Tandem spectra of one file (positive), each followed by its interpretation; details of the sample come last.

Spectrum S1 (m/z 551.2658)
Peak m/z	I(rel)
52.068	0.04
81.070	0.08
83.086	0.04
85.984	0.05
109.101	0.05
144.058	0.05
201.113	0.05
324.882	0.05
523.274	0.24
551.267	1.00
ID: By mass alone: 109.101 C8H13+, 81.070 C6H9+. Observed at 6.3 min.

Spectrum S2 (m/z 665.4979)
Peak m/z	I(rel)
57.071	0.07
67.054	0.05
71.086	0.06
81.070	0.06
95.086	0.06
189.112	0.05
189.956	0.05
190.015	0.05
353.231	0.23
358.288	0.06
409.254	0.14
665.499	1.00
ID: By mass alone: 95.086 C7H11+, 81.070 C6H9+, 71.086 C5H11+, 67.054 C5H7+. Observed at 7.0 min.

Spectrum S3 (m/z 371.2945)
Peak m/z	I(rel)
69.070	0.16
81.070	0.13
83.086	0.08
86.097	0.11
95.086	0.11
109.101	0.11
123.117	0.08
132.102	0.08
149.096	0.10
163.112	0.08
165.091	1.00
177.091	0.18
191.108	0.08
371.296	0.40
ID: By mass alone: 163.112 C11H15O+, 149.096 C10H13O+, 132.102 C6H14NO2+, 123.117 C9H15+, 109.101 C8H13+, 95.086 C7H11+, 86.097 C5H12N+, 83.086 C6H11+, 81.070 C6H9+, 69.070 C5H9+. Observed at 6.6 min.

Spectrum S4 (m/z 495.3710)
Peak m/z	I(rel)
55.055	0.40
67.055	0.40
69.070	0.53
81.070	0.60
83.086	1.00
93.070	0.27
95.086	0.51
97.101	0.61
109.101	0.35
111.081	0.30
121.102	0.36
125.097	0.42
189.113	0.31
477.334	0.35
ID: By mass alone: 125.097 C8H13O+, 121.102 C9H13+, 111.081 C7H11O+, 109.101 C8H13+, 97.101 C7H13+, 95.086 C7H11+, 93.070 C7H9+, 83.086 C6H11+, 81.070 C6H9+, 69.070 C5H9+, 67.055 C5H7+, 55.055 C4H7+. Observed at 6.8 min.

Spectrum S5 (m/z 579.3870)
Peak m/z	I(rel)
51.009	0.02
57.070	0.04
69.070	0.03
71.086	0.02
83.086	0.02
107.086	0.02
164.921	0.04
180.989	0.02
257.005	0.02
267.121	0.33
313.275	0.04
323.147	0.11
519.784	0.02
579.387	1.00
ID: Best ion formula, uncertain: C31H56NaO8+. Observed at 6.8 min.
Peaks:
- 579.387: C31H56NaO8+ precursor
- 323.147: C15H24NaO6+
- 313.275: C19H37O3+
- 267.121: C12H20NaO5+
- 107.086: C8H11+
- 83.086: C6H11+
- 71.086: C5H11+
- 69.070: C5H9+
- 57.070: C4H9+

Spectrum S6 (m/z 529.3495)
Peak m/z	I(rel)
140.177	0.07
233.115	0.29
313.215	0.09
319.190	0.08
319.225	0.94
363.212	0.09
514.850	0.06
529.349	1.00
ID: Formula candidates: C30H50NaO6+ (score 0.15, explains 72%). Observed at 6.4 min.

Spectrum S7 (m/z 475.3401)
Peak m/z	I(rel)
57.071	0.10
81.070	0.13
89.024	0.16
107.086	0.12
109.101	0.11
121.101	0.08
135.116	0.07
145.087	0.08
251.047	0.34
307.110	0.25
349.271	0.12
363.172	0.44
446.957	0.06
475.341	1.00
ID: By mass alone: 121.101 C9H13+, 109.101 C8H13+, 107.086 C8H11+, 89.024 C3H5O3+, 81.070 C6H9+. Observed at 6.5 min.

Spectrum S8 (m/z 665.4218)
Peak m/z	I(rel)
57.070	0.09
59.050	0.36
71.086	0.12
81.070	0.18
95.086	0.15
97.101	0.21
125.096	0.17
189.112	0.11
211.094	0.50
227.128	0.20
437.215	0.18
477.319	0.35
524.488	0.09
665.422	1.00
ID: Best ion formula, uncertain: C35H62NaO10+. Observed at 6.8 min.
Peaks:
- 665.422: C35H62NaO10+ precursor
- 477.319: C26H46NaO6+ (C9H16O4 lost)
- 437.215: C21H34NaO8+
- 227.128: C12H19O4+
- 211.094: C9H16NaO4+
- 189.112: C9H17O4+
- 125.096: C8H13O+
- 97.101: C7H13+
- 95.086: C7H11+
- 81.070: C6H9+
- 71.086: C5H11+
- 59.050: C3H7O+
- 57.070: C4H9+

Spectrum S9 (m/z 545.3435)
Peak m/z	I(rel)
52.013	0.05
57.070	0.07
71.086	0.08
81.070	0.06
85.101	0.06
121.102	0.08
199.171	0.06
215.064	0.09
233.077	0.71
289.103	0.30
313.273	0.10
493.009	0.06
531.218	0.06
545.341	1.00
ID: By mass alone: 121.102 C9H13+, 85.101 C6H13+, 81.070 C6H9+, 71.086 C5H11+, 57.070 C4H9+. Observed at 6.8 min.

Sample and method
Organism or sample type: Homo sapiens
Acquired on: Q Exactive
Preparation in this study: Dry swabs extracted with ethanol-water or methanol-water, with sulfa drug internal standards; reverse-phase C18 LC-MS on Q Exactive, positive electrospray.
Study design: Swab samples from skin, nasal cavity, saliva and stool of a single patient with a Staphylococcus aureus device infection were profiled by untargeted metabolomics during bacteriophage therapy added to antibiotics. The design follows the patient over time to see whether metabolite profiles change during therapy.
Material: feces swab
Treatment: bacteriophage therapy with antibiotics
Clinical group: Staphylococcus aureus device infection
Extract: ethanol-water (9:1)
Method: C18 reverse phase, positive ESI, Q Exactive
Time: day 33
Project: Bacteriophage
MassIVE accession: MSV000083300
